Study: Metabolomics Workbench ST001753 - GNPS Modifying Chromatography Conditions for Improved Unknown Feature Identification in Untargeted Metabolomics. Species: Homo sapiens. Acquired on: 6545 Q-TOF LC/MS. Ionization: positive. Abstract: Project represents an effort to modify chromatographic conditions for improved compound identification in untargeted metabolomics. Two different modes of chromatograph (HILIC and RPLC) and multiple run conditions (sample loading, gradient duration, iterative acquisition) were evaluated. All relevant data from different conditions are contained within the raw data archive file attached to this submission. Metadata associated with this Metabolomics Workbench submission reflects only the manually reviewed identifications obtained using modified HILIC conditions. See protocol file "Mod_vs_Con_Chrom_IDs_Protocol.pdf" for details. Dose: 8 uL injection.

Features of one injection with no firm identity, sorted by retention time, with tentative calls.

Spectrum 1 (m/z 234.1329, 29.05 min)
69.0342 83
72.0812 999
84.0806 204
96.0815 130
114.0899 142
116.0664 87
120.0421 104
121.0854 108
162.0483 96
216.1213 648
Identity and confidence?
Tentative composition C10H20NO5+.
Annotated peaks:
  m/z 69.0342 C4H5O+
  m/z 72.0812 C4H10N+
  m/z 84.0806 C5H10N+
  m/z 96.0815 C6H10N+
  m/z 121.0854 C5H13O3+

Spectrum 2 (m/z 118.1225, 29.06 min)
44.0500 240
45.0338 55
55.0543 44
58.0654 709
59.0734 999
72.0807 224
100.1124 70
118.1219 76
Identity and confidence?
Likely N,N-Diethylethanolamine, CCN(CC)CCO (C6H15NO, [M+H]+).
Ranked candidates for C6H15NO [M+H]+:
  N,N-Diethylethanolamine, CCN(CC)CCO, p=0.80
  other, p=0.20
Annotated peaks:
  m/z 44.0500 C2H6N+
  m/z 45.0338 C2H5O+
  m/z 55.0543 C4H7+
  m/z 58.0654 C3H8N+
  m/z 72.0807 C4H10N+
  m/z 100.1124 C6H14N+
  m/z 118.1219 precursor

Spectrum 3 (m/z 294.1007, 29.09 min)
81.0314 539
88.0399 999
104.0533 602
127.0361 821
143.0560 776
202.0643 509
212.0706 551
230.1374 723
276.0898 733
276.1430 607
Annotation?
Ion C11H20NO6S+, likely [M+H]+ of C11H19NO6S; structure open. A better scan would help confirm this.
Annotated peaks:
  m/z 88.0399 C3H6NO2+
  m/z 104.0533 C4H10NS+
  m/z 230.1374 C11H20NO4+
  m/z 276.0898 C11H18NO5S+

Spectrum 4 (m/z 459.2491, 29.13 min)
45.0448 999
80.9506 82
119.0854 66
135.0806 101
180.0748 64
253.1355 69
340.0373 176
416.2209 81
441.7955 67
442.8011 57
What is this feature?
Low-mass fragments fit 135.0806 C9H11O+, 119.0854 C9H11+.

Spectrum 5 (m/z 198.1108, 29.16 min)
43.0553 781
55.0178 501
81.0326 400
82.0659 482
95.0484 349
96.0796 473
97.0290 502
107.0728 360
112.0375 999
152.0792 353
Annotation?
Tentative composition C10H16NO3+. This spectrum alone may not be enough to confirm it.
Annotated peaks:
  m/z 55.0178 C3H3O+
  m/z 81.0326 C5H5O+
  m/z 82.0659 C5H8N+
  m/z 95.0484 C6H7O+
  m/z 97.0290 C5H5O2+
  m/z 107.0728 C7H9N+•

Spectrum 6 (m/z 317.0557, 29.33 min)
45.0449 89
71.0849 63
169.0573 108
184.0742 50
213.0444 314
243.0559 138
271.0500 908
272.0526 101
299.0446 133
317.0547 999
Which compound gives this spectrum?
Formula candidates: C13H14N2NaO4S+ (score 0.19, explains 81%). Losses from the precursor: H2O to 299.0446, CH2O2 to 271.0500, C2H2O3 to 243.0559. Low-mass fragments fit 71.0849 C5H11+.

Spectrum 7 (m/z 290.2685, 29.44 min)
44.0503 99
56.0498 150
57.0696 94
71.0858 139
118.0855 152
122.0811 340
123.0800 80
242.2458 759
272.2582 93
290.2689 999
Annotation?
Composition C16H36NO3+; not identified further. Class: Organonitrogen compounds.
Annotated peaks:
  m/z 44.0503 C2H6N+
  m/z 56.0498 C3H6N+
  m/z 57.0696 C4H9+
  m/z 71.0858 C5H11+
  m/z 118.0855 C5H12NO2+
  m/z 122.0811 C4H12NO3+
  m/z 123.0800 C8H11O+
  m/z 272.2582 C16H34NO2+
  m/z 290.2689 precursor

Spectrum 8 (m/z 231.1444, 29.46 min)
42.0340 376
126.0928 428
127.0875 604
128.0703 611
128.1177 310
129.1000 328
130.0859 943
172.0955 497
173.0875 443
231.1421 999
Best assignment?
Low-mass fragments fit 128.1177 C6H14N3+, 42.0340 C2H4N+.

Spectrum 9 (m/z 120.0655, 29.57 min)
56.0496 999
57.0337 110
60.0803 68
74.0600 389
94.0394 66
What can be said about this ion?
Tentatively threonine, CC(O)C(N)C(=O)O (C4H9NO3, [M+H]+).
Ranked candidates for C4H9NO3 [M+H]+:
  threonine, CC(O)C(N)C(=O)O, p=0.61
  N-(1,1-dihydroxypropan-2-yl)formamide, CC(NC=O)C(O)O, p=0.04
  N-(1,2-dihydroxypropyl)formamide, CC(O)C(O)NC=O, p=0.03
  other, p=0.32
Annotated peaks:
  m/z 56.0496 C3H6N+
  m/z 57.0337 C3H5O+
  m/z 74.0600 C3H8NO+

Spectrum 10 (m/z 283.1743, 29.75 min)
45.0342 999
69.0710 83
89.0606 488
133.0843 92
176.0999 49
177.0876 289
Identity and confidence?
Tentative composition C12H27O7+. This ion alone may not settle the call.
Annotated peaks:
  m/z 45.0342 C2H5O+
  m/z 89.0606 C4H9O2+

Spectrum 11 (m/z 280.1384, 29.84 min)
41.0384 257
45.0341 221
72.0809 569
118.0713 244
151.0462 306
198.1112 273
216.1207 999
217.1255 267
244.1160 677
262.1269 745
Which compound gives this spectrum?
Ion C11H22NO7+, likely [M+H]+ of C11H21NO7; structure open.

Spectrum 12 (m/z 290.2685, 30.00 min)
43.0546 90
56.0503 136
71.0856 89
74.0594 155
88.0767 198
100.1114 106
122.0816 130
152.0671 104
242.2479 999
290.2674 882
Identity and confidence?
[M+H]+ of C16H35NO3; a weak lead is N,N-bis(2-hydroxyethyl)dodecan-1-amine oxide, CCCCCCCCCCCC[N+]([O-])(CCO)CCO or something close to it.
Ranked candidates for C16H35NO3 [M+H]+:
  N,N-bis(2-hydroxyethyl)dodecan-1-amine oxide, CCCCCCCCCCCC[N+]([O-])(CCO)CCO, p=0.29
  other, p=0.71
Annotated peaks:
  m/z 43.0546 C3H7+
  m/z 56.0503 C3H6N+
  m/z 71.0856 C5H11+
  m/z 74.0594 C3H8NO+
  m/z 100.1114 C6H14N+
  m/z 122.0816 C4H12NO3+
  m/z 242.2479 C15H32NO+
  m/z 290.2674 precursor

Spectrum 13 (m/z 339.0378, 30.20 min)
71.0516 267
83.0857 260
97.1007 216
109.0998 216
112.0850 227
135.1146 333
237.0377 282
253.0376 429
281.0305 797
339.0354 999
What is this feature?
Losses from the precursor: C3H2O3 to 253.0376. Low-mass fragments fit 97.1007 C7H13+, 83.0857 C6H11+.

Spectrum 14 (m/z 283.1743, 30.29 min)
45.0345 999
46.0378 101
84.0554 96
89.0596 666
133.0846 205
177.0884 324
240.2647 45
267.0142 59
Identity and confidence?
Tentatively Hexaethylene glycol, OCCOCCOCCOCCOCCOCCO (C12H26O7, [M+H]+). A better scan would help confirm this.
Ranked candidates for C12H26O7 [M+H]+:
  Hexaethylene glycol, OCCOCCOCCOCCOCCOCCO, p=0.68
  other, p=0.32
Annotated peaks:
  m/z 45.0345 C2H5O+
  m/z 89.0596 C4H9O2+

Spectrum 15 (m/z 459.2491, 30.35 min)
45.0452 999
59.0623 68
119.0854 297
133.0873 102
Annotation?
Formula candidates: C25H35N2O6+ (score 0.25, explains 71%). Low-mass fragments fit 119.0854 C9H11+.

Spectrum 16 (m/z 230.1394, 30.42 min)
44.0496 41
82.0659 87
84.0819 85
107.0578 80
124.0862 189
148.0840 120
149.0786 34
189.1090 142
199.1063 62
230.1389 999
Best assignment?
Composition C12H16N5+; not identified further. A better scan would help confirm this.

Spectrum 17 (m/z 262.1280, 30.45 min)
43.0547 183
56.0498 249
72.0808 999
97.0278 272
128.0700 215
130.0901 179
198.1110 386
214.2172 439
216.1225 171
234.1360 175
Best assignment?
Tentative composition C11H20NO6+.
Annotated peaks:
  m/z 43.0547 C3H7+
  m/z 56.0498 C3H6N+
  m/z 72.0808 C4H10N+
  m/z 97.0278 C5H5O2+
  m/z 128.0700 C6H10NO2+
  m/z 198.1110 C10H16NO3+
  m/z 216.1225 C10H18NO4+

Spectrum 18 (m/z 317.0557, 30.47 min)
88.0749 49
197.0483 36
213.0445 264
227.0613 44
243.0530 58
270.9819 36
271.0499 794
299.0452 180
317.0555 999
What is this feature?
Formula candidates: C15H10FN2O5+ (score 0.74, explains 84%). Top candidate: [M+H]+ of C15H9FN2O5. Under C15H10FN2O5+: fragments: 299.0452 C15H8FN2O4+, 271.0499 C14H8FN2O3+, 227.0613 C13H8FN2O+, 213.0445 C12H6FN2O+. Losses from the precursor: H2O to 299.0452, CH2O2 to 271.0499.

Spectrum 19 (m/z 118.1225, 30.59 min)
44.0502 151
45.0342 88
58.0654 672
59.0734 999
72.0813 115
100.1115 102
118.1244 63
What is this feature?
Likely N,N-Diethylethanolamine, CCN(CC)CCO (C6H15NO, [M+H]+).
Ranked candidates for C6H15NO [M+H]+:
  N,N-Diethylethanolamine, CCN(CC)CCO, p=0.80
  other, p=0.20
Annotated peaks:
  m/z 44.0502 C2H6N+
  m/z 45.0342 C2H5O+
  m/z 58.0654 C3H8N+
  m/z 72.0813 C4H10N+
  m/z 100.1115 C6H14N+

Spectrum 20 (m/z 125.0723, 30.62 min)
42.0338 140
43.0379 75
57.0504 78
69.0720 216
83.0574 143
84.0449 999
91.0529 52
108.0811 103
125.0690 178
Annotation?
Low-mass fragments fit 84.0449 C4H6NO+, 42.0338 C2H4N+.

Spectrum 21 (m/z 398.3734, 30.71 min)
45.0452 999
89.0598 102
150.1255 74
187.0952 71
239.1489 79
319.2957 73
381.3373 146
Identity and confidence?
Formula candidates: C23H48N3O2+ (score 0.14, explains 37%). Low-mass fragments fit 89.0598 C4H9O2+.

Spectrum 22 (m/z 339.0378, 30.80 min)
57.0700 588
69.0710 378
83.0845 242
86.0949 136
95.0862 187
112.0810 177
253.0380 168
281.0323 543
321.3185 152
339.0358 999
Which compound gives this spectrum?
Losses from the precursor: C3H2O3 to 253.0380. Low-mass fragments fit 95.0862 C7H11+, 83.0845 C6H11+, 57.0700 C4H9+.

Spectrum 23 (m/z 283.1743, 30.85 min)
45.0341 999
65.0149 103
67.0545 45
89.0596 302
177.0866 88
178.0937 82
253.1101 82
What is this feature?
Tentatively Hexaethylene glycol, OCCOCCOCCOCCOCCOCCO (C12H26O7, [M+H]+).
Ranked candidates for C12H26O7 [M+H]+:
  Hexaethylene glycol, OCCOCCOCCOCCOCCOCCO, p=0.67
  other, p=0.33
Annotated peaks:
  m/z 45.0341 C2H5O+
  m/z 67.0545 C5H7+
  m/z 89.0596 C4H9O2+

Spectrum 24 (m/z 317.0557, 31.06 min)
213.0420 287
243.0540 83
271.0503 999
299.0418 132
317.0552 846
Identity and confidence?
Formula candidates: C12H15Cl2N4O2+ (score 0.19, explains 73%). Losses from the precursor: CH2O2 to 271.0503.

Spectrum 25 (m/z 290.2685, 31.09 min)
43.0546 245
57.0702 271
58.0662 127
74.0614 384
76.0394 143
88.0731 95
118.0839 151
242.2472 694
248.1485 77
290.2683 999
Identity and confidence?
[M+H]+ of C16H35NO3; a weak lead is N,N-bis(2-hydroxyethyl)dodecan-1-amine oxide, CCCCCCCCCCCC[N+]([O-])(CCO)CCO or something close to it.
Ranked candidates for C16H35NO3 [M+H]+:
  N,N-bis(2-hydroxyethyl)dodecan-1-amine oxide, CCCCCCCCCCCC[N+]([O-])(CCO)CCO, p=0.29
  other, p=0.71
Annotated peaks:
  m/z 43.0546 C3H7+
  m/z 57.0702 C4H9+
  m/z 76.0394 C2H6NO2+
  m/z 242.2472 C15H32NO+
  m/z 290.2683 precursor

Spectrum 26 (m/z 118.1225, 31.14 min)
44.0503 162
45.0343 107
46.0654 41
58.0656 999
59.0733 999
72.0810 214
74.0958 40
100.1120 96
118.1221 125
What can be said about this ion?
Likely N,N-Diethylethanolamine, CCN(CC)CCO (C6H15NO, [M+H]+).
Ranked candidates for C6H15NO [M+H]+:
  N,N-Diethylethanolamine, CCN(CC)CCO, p=0.80
  other, p=0.20
Annotated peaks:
  m/z 44.0503 C2H6N+
  m/z 45.0343 C2H5O+
  m/z 46.0654 C2H8N+
  m/z 58.0656 C3H8N+
  m/z 72.0810 C4H10N+
  m/z 74.0958 C4H12N+
  m/z 100.1120 C6H14N+
  m/z 118.1221 precursor

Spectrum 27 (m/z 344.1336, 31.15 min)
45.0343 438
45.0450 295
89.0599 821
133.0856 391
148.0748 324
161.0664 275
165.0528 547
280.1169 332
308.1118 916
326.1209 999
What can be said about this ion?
[M+H]+ of C15H21NO8; a weak lead is N-Fructosyl tyrosine, O=C(O)C(Cc1ccc(O)cc1)NCC1(O)OC(CO)C(O)C1O or something close to it. A better scan would help confirm this.
Ranked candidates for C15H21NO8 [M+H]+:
  N-Fructosyl tyrosine, O=C(O)C(Cc1ccc(O)cc1)NCC1(O)OC(CO)C(O)C1O, p=0.19
  N-(1-deoxy-fructopyranos-1-yl)-tyrosine betaine, O=C(O)C(Cc1ccc(O)cc1)NCC1(O)OCC(O)C(O)C1O, p=0.08
  O=C(O)C(Cc1ccc(O)cc1)NCC(=O)C(O)C(O)C(O)CO, p=0.04
  other, p=0.69
Annotated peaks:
  m/z 45.0343 C2H5O+
  m/z 89.0599 C4H9O2+
  m/z 133.0856 C6H13O3+
  m/z 148.0748 C9H10NO+
  m/z 280.1169 C14H18NO5+
  m/z 308.1118 C15H18NO6+
  m/z 326.1209 C15H20NO7+

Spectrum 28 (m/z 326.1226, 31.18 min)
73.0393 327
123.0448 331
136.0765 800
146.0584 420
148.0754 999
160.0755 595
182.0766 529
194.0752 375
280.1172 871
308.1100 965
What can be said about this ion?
Ion C15H20NO7+, likely [M+H]+ of C15H19NO7; structure open. A better scan would help confirm this.
Annotated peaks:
  m/z 123.0448 C7H7O2+
  m/z 136.0765 C8H10NO+
  m/z 148.0754 C9H10NO+
  m/z 160.0755 C10H10NO+
  m/z 280.1172 C14H18NO5+

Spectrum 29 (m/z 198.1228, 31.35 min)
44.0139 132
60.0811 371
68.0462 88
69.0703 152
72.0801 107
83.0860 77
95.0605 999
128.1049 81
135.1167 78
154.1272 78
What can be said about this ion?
Likely Hercynine, C[N+](C)(C)C(Cc1cnc[nH]1)C(=O)[O-] (C9H15N3O2, [M+H]+). A better scan would help confirm this.
Ranked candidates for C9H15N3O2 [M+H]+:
  Hercynine, C[N+](C)(C)C(Cc1cnc[nH]1)C(=O)[O-], p=0.73
  other, p=0.27
Annotated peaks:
  m/z 44.0139 CH2NO+
  m/z 60.0811 C3H10N+ protonated trimethylamine
  m/z 69.0703 C5H9+
  m/z 72.0801 C4H10N+
  m/z 83.0860 C6H11+
  m/z 95.0605 C5H7N2+

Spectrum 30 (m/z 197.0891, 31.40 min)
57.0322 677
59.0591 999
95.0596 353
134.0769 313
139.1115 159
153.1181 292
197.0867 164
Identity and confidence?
Composition C7H14N2NaO3+; not identified further. This ion alone may not settle the call.
